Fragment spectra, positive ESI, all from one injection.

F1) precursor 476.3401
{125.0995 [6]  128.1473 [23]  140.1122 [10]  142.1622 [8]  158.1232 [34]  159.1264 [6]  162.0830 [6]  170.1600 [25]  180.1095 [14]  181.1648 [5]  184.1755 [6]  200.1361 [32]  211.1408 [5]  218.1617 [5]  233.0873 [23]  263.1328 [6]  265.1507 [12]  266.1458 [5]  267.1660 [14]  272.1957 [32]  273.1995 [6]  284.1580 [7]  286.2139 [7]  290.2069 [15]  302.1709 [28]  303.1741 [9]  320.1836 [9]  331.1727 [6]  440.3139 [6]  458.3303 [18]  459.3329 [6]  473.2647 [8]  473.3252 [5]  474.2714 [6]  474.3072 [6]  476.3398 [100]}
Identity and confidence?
Mass differences fit H2O to 458.3303, 2 H2O to 440.3139. Formula: undetermined. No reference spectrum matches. Elutes at 4.3 min.

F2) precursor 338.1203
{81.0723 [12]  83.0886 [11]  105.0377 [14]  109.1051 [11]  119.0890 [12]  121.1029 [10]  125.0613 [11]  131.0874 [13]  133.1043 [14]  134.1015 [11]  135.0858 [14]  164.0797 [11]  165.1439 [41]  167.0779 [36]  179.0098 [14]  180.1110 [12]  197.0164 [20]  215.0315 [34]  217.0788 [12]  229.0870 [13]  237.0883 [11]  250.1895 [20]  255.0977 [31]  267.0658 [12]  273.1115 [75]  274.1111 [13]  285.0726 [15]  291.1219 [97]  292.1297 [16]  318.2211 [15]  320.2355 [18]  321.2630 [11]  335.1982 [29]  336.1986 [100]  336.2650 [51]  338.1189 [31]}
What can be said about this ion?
Low-mass fragments fit 125.0613 C7H9O2+, 121.1029 C9H13+. Formula: undetermined. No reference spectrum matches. Elutes at 4.4 min.

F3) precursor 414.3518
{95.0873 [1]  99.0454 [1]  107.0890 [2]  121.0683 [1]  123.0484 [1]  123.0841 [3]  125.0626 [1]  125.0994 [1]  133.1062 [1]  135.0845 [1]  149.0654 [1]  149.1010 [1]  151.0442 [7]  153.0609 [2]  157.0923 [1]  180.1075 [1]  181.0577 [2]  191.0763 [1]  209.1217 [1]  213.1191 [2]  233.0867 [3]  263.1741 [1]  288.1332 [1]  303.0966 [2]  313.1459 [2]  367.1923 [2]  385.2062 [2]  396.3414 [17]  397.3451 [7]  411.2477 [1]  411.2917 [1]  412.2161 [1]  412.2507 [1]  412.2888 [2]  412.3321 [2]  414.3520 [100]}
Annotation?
Mass differences fit H2O to 396.3414. Low-mass fragments fit 95.0873 C7H11+. Formula: undetermined. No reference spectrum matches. Elutes at 4.3 min.

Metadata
Organism: Homo sapiens
Acquired on: impact
Preparation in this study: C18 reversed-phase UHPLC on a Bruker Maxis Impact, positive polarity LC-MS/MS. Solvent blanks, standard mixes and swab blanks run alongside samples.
Material: Stool
Method: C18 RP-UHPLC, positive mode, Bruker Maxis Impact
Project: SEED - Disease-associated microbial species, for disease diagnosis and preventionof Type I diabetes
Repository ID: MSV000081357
